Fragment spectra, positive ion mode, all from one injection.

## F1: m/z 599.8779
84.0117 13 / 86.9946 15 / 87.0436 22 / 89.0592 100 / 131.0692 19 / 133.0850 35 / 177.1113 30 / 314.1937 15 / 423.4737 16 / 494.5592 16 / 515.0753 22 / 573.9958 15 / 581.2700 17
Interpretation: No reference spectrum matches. No confident formula. The spectrum may be mixed. Elutes at 34 s. Energy setting: 35.

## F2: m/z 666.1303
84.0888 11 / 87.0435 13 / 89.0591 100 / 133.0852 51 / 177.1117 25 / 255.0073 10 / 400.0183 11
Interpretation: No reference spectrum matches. Candidate ion formulas, none certain: C19H33NNaO23+ 0.25. The spectrum may be mixed. Elutes at 68 s. Energy setting: 35.

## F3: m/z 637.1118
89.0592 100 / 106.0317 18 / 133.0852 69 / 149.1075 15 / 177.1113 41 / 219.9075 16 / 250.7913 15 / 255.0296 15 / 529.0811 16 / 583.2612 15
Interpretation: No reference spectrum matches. No confident formula. Elutes at 71 s. Energy setting: 35.

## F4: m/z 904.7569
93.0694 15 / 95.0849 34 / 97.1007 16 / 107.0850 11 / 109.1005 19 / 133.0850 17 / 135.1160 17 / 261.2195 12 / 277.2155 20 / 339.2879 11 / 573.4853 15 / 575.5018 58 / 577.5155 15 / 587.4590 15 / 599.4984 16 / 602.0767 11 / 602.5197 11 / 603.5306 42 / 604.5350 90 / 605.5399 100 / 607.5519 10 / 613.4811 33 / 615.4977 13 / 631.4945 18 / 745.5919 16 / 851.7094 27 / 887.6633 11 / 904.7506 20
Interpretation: Best ion formula, uncertain: C55H102NO8+. Elutes at 99 s. Energy setting: 35.
Fragment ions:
904.7506 C55H102NO8+ (precursor)
851.7094 C55H95O6+ (2 H2O + NH3 lost)
745.5919 C46H81O7+
603.5306 C39H71O4+
599.4984 C39H67O4+
577.5155 C37H69O4+
575.5018 C37H67O4+
573.4853 C37H65O4+
339.2879 C21H39O3+
277.2155 C18H29O2+
261.2195 C18H29O+
135.1160 C10H15+
109.1005 C8H13+
107.0850 C8H11+
97.1007 C7H13+
95.0849 C7H11+
93.0694 C7H9+

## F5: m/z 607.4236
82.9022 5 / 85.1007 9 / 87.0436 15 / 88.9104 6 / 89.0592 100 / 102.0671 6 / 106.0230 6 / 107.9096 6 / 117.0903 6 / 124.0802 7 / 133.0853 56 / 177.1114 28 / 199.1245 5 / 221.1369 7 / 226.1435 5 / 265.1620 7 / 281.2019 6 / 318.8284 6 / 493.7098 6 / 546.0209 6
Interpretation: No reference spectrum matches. No confident formula. Elutes at 122 s. Energy setting: 35.

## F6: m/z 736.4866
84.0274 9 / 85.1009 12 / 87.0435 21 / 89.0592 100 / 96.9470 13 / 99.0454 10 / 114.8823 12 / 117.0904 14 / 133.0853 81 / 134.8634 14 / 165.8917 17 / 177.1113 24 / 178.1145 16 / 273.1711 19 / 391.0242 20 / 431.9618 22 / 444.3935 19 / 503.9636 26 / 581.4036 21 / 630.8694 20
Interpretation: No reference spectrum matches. No confident formula. The spectrum may be mixed. Elutes at 124 s. Energy setting: 35.

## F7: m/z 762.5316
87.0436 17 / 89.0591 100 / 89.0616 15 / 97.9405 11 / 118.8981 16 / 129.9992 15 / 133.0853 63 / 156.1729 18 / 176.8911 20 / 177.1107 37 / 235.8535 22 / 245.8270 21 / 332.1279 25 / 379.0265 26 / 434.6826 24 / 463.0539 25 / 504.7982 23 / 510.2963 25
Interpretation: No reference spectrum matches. No confident formula. Elutes at 127 s. Energy setting: 35.

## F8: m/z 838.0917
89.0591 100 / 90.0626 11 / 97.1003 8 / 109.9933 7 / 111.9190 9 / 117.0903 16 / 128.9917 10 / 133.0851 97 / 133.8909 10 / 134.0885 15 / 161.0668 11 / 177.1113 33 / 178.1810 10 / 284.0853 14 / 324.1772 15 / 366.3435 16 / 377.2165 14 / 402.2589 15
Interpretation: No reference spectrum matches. No confident formula. Elutes at 128 s. Energy setting: 35.

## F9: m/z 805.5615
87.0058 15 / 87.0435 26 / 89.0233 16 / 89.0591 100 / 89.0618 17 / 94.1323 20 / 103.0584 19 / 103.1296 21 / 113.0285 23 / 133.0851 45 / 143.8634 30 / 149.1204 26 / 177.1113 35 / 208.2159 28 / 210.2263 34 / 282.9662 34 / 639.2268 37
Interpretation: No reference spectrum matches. No confident formula. Elutes at 128 s. Energy setting: 35.

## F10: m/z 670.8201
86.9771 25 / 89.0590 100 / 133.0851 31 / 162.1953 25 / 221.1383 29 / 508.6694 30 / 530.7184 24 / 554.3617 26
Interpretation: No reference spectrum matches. No confident formula. Elutes at 128 s. Energy setting: 35.

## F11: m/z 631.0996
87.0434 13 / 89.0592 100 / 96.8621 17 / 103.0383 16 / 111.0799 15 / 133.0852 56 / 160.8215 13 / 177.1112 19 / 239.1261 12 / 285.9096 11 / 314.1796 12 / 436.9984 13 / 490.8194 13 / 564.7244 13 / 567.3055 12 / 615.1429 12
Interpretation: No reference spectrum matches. No confident formula. Elutes at 134 s. Energy setting: 35.

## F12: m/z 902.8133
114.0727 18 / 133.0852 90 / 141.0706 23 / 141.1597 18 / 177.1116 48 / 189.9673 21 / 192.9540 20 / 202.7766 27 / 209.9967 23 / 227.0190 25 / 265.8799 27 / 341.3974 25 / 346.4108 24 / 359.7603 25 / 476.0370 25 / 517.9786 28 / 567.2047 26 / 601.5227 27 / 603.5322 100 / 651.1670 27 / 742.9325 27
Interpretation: Composition C57H108NO6+; not identified further. Much of the strong signal is not assigned to this ion. The spectrum may be mixed. Elutes at 134 s. Energy setting: 35.

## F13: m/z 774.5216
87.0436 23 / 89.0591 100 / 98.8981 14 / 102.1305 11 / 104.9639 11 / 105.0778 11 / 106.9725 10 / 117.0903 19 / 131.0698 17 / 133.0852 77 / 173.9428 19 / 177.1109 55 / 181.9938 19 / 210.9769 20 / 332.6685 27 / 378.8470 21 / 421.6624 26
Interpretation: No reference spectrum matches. No confident formula. The spectrum may be mixed. Elutes at 150 s. Energy setting: 35.

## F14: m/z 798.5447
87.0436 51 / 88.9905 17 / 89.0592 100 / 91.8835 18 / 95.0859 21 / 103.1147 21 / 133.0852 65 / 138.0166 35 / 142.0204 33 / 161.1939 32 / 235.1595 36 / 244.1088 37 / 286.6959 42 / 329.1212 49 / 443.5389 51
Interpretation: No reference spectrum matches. No confident formula. The spectrum may be mixed. Elutes at 152 s. Energy setting: 35.

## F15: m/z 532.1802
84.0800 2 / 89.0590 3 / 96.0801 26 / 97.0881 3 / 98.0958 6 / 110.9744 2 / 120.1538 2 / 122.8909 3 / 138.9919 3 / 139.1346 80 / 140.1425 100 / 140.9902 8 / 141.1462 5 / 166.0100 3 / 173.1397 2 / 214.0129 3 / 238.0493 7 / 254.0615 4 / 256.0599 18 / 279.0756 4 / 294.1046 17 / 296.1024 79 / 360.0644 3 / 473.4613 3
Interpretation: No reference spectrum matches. Candidate ion formulas, none certain: C27H34NO6S2+ 0.21. Elutes at 159 s. Energy setting: 35.

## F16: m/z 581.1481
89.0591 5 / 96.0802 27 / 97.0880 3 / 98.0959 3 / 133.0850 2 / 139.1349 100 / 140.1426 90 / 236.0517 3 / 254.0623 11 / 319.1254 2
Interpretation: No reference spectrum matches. No confident formula. Elutes at 160 s. Energy setting: 35.

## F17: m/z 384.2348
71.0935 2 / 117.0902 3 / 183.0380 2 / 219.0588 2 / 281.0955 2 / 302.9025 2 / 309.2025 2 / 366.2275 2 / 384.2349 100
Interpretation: Composition C18H35NNaO6+; not identified further. This ion alone may not settle the call. Elutes at 178 s. Energy setting: 35.

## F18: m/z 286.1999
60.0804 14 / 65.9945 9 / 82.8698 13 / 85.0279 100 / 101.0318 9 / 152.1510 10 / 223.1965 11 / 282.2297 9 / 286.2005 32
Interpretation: Best ion formula, uncertain: C15H28NO4+. Class: Fatty Acyls. Elutes at 184 s. Energy setting: 35.
Fragment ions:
286.2005 C15H28NO4+ (precursor)
85.0279 C4H5O2+
60.0804 C3H10N+

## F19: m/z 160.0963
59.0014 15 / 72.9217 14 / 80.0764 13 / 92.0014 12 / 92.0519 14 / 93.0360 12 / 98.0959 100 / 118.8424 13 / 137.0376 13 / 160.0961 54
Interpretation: Best ion formula, uncertain: C7H14NO3+. Elutes at 200 s. Energy setting: 35.

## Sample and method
Source: Homo sapiens
Instrument: Obitrap ID-X Tribrid
Sample: method: HILIC, positive ESI, metabolomics; material: tibial bone; decomposition stage: Fresh; time: 2-10 days (fresh, pre-placement); clinical group: deceased body donor
Study: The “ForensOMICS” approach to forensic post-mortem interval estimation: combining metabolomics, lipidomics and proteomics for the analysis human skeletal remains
